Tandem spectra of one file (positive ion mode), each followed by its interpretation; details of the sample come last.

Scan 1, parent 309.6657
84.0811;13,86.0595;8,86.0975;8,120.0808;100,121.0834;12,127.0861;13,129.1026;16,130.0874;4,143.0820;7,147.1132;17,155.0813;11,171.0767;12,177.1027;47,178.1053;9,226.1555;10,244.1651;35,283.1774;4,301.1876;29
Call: Small ions: 86.0595 C4H8NO+, 84.0811 C5H10N+. Formula: undetermined. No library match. Retention 2.3 min.

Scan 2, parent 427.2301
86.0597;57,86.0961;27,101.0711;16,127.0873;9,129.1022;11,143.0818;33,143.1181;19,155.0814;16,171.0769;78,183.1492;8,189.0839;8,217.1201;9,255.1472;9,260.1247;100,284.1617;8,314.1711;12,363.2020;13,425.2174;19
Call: Small ions: 143.1181 C7H15N2O+, 127.0873 C6H11N2O+, 101.0711 C4H9N2O+, 86.0961 C5H12N+, 86.0597 C4H8NO+. Formula: undetermined. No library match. Retention 2.3 min.

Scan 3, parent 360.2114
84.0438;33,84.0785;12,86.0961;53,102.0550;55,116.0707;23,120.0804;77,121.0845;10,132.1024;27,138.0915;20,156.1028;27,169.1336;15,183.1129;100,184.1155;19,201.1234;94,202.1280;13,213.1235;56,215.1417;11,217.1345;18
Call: [M+H]+ of C16H29N3O6; a weak lead is Glu-Leu-Val, CC(C)CC(NC(=O)C(N)CCC(=O)O)C(=O)NC(C(=O)O)C(C)C or something close to it. (p = 0.51). Retention 2.4 min.
Peak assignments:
217.1345: C13H17N2O+ loss of C3H13NO5
213.1235: C10H17N2O3+ loss of C6H13NO3
201.1234: C9H17N2O3+ loss of C7H13NO3
183.1129: C9H15N2O2+ loss of C7H15NO4
169.1336: C9H17N2O+ loss of C7H13NO5
156.1028: C8H14NO2+
138.0915: C8H12NO+
132.1024: C6H14NO2+
120.0804: C8H10N+
116.0707: C5H10NO2+
102.0550: C4H8NO2+
86.0961: C5H12N+
84.0438: C4H6NO+

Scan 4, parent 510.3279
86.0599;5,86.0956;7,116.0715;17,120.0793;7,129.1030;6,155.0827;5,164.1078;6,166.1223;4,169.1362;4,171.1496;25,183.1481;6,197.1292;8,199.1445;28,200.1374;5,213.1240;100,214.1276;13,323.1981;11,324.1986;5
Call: Likely CC(C)C(N)C(=O)NC(C(=O)NC(C(=O)N1CCCC1C(=O)N1CCCC1C(=O)O)C(C)C)C(C)C or a close isomer (C25H43N5O6, [M+H]+). Class: Polypeptides. (p = 0.74). Retention 2.4 min.
Peak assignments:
323.1981: C17H27N2O4+ loss of C8H17N3O2
213.1240: C10H17N2O3+
199.1445: C10H19N2O2+
197.1292: C10H17N2O2+
171.1496: C9H19N2O+
166.1223: C10H16NO+
164.1078: C10H14NO+
129.1030: C6H13N2O+
116.0715: C5H10NO2+
86.0956: C5H12N+
86.0599: C4H8NO+
Possible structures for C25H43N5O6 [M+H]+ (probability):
0.74 CC(C)C(N)C(=O)NC(C(=O)NC(C(=O)N1CCCC1C(=O)N1CCCC1C(=O)O)C(C)C)C(C)C
0.26 not listed

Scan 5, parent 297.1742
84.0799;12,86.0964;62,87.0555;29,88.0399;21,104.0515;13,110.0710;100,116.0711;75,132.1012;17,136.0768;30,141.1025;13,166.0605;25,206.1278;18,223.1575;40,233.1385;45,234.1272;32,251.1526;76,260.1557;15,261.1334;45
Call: Small ions: 141.1025 C7H13N2O+, 110.0710 C5H8N3+, 88.0399 C3H6NO2+, 87.0555 C3H7N2O+, 86.0964 C5H12N+, 84.0799 C5H10N+. Formula: undetermined. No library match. Retention 2.5 min.

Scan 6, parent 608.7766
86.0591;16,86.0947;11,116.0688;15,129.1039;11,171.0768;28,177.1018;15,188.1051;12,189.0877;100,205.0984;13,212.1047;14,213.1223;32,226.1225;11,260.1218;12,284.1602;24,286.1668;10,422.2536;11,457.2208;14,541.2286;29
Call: Small ions: 86.0591 C4H8NO+. Formula: undetermined. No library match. Retention 2.5 min.

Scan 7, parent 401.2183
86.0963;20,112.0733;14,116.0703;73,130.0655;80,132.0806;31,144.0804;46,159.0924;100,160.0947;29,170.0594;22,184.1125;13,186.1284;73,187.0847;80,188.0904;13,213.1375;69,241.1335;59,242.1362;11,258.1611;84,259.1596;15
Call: Likely CC(C)C(NC(=O)C(N)Cc1c[nH]c2ccccc12)C(=O)N1CCCC1C(=O)O or a close isomer (C21H28N4O4, [M+H]+). Class: Carboxylic acids and derivatives. (p = 0.73). Retention 2.5 min.
Peak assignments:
258.1611: C15H20N3O+ loss of C6H9NO3
241.1335: C15H17N2O+ loss of C6H12N2O3
213.1375: C14H17N2+ loss of C7H12N2O4
186.1284: C13H16N+
184.1125: C13H14N+
170.0594: C11H8NO+
159.0924: C10H11N2+
144.0804: C10H10N+
132.0806: C9H10N+
130.0655: C9H8N+
116.0703: C5H10NO2+
86.0963: C5H12N+
Possible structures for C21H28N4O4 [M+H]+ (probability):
0.73 CC(C)C(NC(=O)C(N)Cc1c[nH]c2ccccc12)C(=O)N1CCCC1C(=O)O
0.27 not listed

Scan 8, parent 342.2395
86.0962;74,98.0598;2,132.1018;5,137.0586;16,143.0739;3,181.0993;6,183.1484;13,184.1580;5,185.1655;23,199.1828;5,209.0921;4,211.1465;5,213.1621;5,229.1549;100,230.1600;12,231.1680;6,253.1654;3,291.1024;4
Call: [M+H]+ of C17H31N3O4; a weak lead is diprotin A, CCC(C)C(N)C(=O)N1CCCC1C(=O)NC(C(=O)O)C(C)CC or something close to it. Class: Carboxylic acids and derivatives. (p = 0.58). Retention 2.6 min.
Peak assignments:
229.1549: C11H21N2O3+ loss of C6H11NO
185.1655: C10H21N2O+ loss of C7H11NO3
183.1484: C10H19N2O+ loss of C7H13NO3
137.0586: C6H7N3O+•
132.1018: C6H14NO2+
86.0962: C5H12N+
Possible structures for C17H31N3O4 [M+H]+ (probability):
0.15 diprotin A, CCC(C)C(N)C(=O)N1CCCC1C(=O)NC(C(=O)O)C(C)CC
0.85 not listed

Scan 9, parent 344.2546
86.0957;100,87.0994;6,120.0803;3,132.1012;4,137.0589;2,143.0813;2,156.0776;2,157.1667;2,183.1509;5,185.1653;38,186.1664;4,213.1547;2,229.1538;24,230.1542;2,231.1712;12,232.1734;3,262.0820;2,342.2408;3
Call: [M+H]+ of C17H33N3O4; a weak lead is Leu-Val-Ile, CCC(C)C(NC(=O)C(NC(=O)C(N)CC(C)C)C(C)C)C(=O)O or something close to it. (p = 0.51). Retention 2.6 min.
Peak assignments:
231.1712: C11H23N2O3+ loss of C6H11NO
229.1538: C11H21N2O3+ loss of C6H13NO
185.1653: C10H21N2O+ loss of C7H13NO3
86.0957: C5H12N+

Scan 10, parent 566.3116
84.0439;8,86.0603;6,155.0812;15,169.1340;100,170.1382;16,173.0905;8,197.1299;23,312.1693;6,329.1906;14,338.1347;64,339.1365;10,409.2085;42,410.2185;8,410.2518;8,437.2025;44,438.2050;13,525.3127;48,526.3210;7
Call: Small ions: 169.1340 C9H17N2O+, 86.0603 C4H8NO+, 84.0439 C4H6NO+. Formula: undetermined. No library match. Retention 2.6 min.

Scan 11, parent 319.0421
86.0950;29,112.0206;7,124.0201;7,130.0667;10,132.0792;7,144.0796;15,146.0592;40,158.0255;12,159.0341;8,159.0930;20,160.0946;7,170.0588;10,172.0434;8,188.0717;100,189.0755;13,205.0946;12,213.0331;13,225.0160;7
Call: Best ion formula, uncertain: C11H15N2O5S2+. A better scan would help confirm this. Retention 2.7 min.

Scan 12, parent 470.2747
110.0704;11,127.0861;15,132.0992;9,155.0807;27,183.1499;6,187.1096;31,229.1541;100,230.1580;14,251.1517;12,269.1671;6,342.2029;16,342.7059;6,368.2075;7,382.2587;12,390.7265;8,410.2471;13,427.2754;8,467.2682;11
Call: Best ion formula, uncertain: C24H40NO8+. A better scan would help confirm this. Some main peaks are unassigned, so the spectrum may be mixed. Retention 2.7 min.

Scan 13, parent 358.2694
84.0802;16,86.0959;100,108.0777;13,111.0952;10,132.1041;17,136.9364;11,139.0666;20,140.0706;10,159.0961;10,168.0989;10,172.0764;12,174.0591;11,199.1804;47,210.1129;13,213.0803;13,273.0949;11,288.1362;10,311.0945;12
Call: C18H36N3O4+; most likely C18H35N3O4 as [M+H]+. No structure assigned. A better scan would help confirm this. (p = 0.75). Retention 2.7 min.
Peak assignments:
199.1804: C11H23N2O+ loss of C7H13NO3
172.0764: C11H10NO+ loss of C7H26N2O3
168.0989: C4H14N3O4+ loss of C14H22
140.0706: C7H10NO2+
86.0959: C5H12N+
84.0802: C5H10N+
Possible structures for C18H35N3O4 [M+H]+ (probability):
0.26 Leu-leu-leu, CC(C)CC(N)C(=O)NC(CC(C)C)C(=O)NC(CC(C)C)C(=O)O
0.09 Ile-Ile-Ile, CCC(C)C(N)C(=O)NC(C(=O)NC(C(=O)O)C(C)CC)C(C)CC
0.08 Leucyl-leucyl-norleucine, CCCCC(NC(=O)C(CC(C)C)NC(=O)C(N)CC(C)C)C(=O)O
0.03 Leu-Ile-Ile, CCC(C)C(NC(=O)C(NC(=O)C(N)CC(C)C)C(C)CC)C(=O)O
0.03 Leu-Ile-Leu, CCC(C)C(NC(=O)C(N)CC(C)C)C(=O)NC(CC(C)C)C(=O)O
0.51 not listed

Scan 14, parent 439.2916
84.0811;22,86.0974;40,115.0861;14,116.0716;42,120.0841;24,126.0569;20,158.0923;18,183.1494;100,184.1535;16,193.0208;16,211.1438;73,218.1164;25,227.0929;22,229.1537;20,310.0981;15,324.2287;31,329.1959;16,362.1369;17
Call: Best ion formula, uncertain: C22H39N4O5+. (p = 0.80). Retention 2.7 min.
Peak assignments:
329.1959: C15H27N3O5+•
324.2287: C17H30N3O3+ loss of C5H9NO2
229.1537: C11H21N2O3+
227.0929: C12H11N4O+
211.1438: C11H19N2O2+
183.1494: C10H19N2O+
158.0923: C6H12N3O2+
115.0861: C5H11N2O+
86.0974: C5H12N+
84.0811: C5H10N+

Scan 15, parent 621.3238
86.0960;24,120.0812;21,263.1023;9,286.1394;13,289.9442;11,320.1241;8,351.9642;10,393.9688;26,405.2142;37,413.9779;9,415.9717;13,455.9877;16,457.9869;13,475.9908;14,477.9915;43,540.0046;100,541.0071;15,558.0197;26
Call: C29H45N6O9+; most likely C29H44N6O9 as [M+H]+. No structure assigned. Some main peaks are unassigned, so the spectrum may be mixed. Retention 2.7 min.

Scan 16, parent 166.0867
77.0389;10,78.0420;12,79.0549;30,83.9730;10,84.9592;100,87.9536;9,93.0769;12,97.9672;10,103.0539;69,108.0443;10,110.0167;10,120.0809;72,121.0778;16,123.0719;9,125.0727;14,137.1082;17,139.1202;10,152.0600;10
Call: The ion is C9H12NO2+. Some main peaks are unassigned, so the spectrum may be mixed. Retention 2.7 min.

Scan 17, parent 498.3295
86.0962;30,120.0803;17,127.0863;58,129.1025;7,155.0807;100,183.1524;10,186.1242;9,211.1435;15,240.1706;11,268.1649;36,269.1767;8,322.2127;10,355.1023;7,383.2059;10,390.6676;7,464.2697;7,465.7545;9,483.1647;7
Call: Best ion formula, uncertain: C24H44N5O6+. (p = 0.53). Retention 2.7 min.
Peak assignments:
322.2127: C17H28N3O3+ loss of C7H16N2O3
269.1767: C16H21N4+
268.1649: C13H22N3O3+
240.1706: C12H22N3O2+
211.1435: C11H19N2O2+
186.1242: C8H16N3O2+
155.0807: C7H11N2O2+
129.1025: C6H13N2O+
127.0863: C6H11N2O+
120.0803: C8H10N+
86.0962: C5H12N+
Possible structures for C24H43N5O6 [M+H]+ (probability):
0.09 CCC(C)C(NC(=O)C1CCCN1C(=O)CN)C(=O)NC(C(=O)NC(CC(C)C)C(=O)O)C(C)C (in silico)
0.03 CCC(C)C(NC(=O)C(CC(C)C)NC(=O)C1CCCN1C(=O)CN)C(=O)NC(C(=O)O)C(C)C (in silico)
0.88 not listed

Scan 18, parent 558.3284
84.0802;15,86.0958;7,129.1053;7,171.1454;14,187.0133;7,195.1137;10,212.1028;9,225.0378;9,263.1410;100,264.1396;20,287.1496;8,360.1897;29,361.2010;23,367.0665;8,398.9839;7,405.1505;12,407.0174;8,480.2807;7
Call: Best ion formula, uncertain: C29H44N5O6+. (p = 0.77). Retention 2.7 min.
Peak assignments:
480.2807: C23H38N5O6+ loss of C6H6
361.2010: C21H29O5+ loss of C8H15N5O
264.1396: C18H18NO+
263.1410: C17H17N3+•
212.1028: C9H14N3O3+
195.1137: C10H15N2O2+
86.0958: C5H12N+
84.0802: C5H10N+

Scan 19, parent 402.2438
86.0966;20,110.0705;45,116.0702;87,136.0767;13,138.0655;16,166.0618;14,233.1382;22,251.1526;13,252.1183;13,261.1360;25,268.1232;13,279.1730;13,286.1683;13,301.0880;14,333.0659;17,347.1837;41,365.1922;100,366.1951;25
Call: Best ion formula, uncertain: C19H36N3O4S+. A better scan would help confirm this. (p = 0.69). Retention 2.8 min.
Peak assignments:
279.1730: C12H27N2O3S+ loss of C7H9NO
268.1232: C13H20N2O2S+•
252.1183: C14H20O2S+•
251.1526: C14H21NO3+•
166.0618: C7H8N3O2+
138.0655: C6H8N3O+
116.0702: C5H10NO2+
110.0705: C5H8N3+
86.0966: C5H12N+
Possible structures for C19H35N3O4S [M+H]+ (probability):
0.29 N-Acetylleucyl-leucyl-methioninal, CSCCC(C=O)NC(=O)C(CC(C)C)NC(=O)C(CC(C)C)NC(C)=O
0.71 not listed

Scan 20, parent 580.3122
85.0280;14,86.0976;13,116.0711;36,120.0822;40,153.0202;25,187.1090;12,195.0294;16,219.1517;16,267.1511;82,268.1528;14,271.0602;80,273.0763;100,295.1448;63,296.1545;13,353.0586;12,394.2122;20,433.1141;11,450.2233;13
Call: Best ion formula, uncertain: C29H43N5NaO6+. Another ion of the same compound would help confirm this. (p = 0.78). Retention 2.8 min.
Peak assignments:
450.2233: C25H33NNaO5+ loss of C4H10N4O
187.1090: C11H16NaO+
116.0711: C5H10NO2+
85.0280: C4H5O2+

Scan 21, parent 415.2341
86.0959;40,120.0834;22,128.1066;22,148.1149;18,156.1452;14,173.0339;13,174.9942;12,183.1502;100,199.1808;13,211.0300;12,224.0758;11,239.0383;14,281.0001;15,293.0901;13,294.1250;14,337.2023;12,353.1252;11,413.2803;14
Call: Best ion formula, uncertain: C22H31N4O4+. (p = 0.63). Retention 2.8 min.
Peak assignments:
337.2023: C20H25N4O+ loss of C2H6O3
294.1250: C19H18O3+•
199.1808: C11H23N2O+
183.1502: C10H19N2O+
173.0339: C9H5N2O2+
128.1066: C7H14NO+
86.0959: C5H12N+
Possible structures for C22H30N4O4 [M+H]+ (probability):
0.15 CCC(C)C(NC(=O)C1CCCN1)C(=O)NC(Cc1c[nH]c2ccccc12)C(=O)O
0.14 CC(C)CC(NC(=O)C1CCCN1)C(=O)NC(Cc1c[nH]c2ccccc12)C(=O)O
0.03 CCC(C)C1NC(=O)C2CCCN2C(=O)CNC(=O)C(Cc2ccccc2)NC1=O (in silico)
0.68 not listed

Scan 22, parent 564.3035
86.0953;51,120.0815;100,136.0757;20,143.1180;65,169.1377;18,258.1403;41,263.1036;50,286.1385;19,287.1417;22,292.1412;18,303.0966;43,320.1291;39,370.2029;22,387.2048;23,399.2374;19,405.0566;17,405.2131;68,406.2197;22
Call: Best ion formula, uncertain: C27H42N5O8+. (p = 0.76). Retention 2.8 min.
Peak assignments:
406.2197: C17H32N3O8+ loss of C10H10N2
405.2131: C20H29N4O5+ loss of C7H13NO3
370.2029: C22H28NO4+ loss of C5H14N4O4
303.0966: C15H15N2O5+
292.1412: C13H18N5O3+
286.1385: C12H20N3O5+
263.1036: C13H15N2O4+
258.1403: C6H20N5O6+
143.1180: C7H15N2O+
136.0757: C8H10NO+
120.0815: C8H10N+

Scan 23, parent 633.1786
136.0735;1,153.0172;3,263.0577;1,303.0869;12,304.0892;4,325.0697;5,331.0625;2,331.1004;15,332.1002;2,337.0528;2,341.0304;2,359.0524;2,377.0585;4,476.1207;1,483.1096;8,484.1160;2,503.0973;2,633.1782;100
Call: Likely Hesperidin, COc1ccc(C2CC(=O)c3c(O)cc(OC4OC(COC5OC(C)C(O)C(O)C5O)C(O)C(O)C4O)cc3O2)cc1O or a close isomer (C28H34O15, [M+Na]+). Class: Flavonoids. (p = 0.86). Retention 2.8 min.
Peak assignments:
633.1782: C28H34NaO15+ (precursor)
483.1096: C19H24NaO13+ loss of C9H10O2
341.0304: C17H9O8+
337.0528: C13H14NaO9+
332.1002: C19H17NaO4+•
331.0625: C11H16NaO10+
303.0869: C16H15O6+
153.0172: C7H5O4+
Possible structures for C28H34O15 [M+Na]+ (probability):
0.29 Hesperidin, COc1ccc(C2CC(=O)c3c(O)cc(OC4OC(COC5OC(C)C(O)C(O)C5O)C(O)C(O)C4O)cc3O2)cc1O
0.10 Neohesperidin, COc1ccc(C2CC(=O)c3c(O)cc(OC4OC(CO)C(O)C(O)C4OC4OC(C)C(O)C(O)C4O)cc3O2)cc1O
0.04 COc1cc(C2CC(=O)c3c(O)cc(OC4OC(CO)C(O)C(O)C4OC4OC(C)C(O)C(O)C4O)cc3O2)ccc1O
0.57 not listed

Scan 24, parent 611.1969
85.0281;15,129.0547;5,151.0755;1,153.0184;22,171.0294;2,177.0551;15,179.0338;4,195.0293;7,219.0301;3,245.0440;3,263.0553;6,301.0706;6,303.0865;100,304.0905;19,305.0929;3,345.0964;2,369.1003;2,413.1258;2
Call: [M+H]+ of C28H34O15; a weak lead is Hesperidin, COc1ccc(C2CC(=O)c3c(O)cc(OC4OC(COC5OC(C)C(O)C(O)C5O)C(O)C(O)C4O)cc3O2)cc1O or something close to it. Class: Flavonoids. (p = 0.52). Retention 2.9 min.
Peak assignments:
303.0865: C16H15O6+
301.0706: C16H13O6+
263.0553: C13H11O6+
195.0293: C9H7O5+
179.0338: C9H7O4+
177.0551: C10H9O3+
153.0184: C7H5O4+
129.0547: C6H9O3+
85.0281: C4H5O2+
Possible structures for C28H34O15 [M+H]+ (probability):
0.52 Hesperidin, COc1ccc(C2CC(=O)c3c(O)cc(OC4OC(COC5OC(C)C(O)C(O)C5O)C(O)C(O)C4O)cc3O2)cc1O
0.15 Neohesperidin, COc1ccc(C2CC(=O)c3c(O)cc(OC4OC(CO)C(O)C(O)C4OC4OC(C)C(O)C(O)C4O)cc3O2)cc1O
0.33 not listed

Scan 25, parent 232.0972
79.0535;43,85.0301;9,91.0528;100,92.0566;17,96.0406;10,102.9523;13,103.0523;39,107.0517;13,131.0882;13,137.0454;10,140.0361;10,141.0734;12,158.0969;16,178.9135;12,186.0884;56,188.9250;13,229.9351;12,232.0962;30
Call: The ion is C13H14NO3+. Retention 2.9 min.

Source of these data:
Species: Bacteroides fragilis
Mass spectrometer: maXis
Material: bacterial culture
Strain: Bacteroides fragilis CL07T00C01
Method: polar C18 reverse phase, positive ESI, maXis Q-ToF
Time: 72 h anaerobic incubation
Medium: fecal culture medium with bile salts
Extract: methanol
Title: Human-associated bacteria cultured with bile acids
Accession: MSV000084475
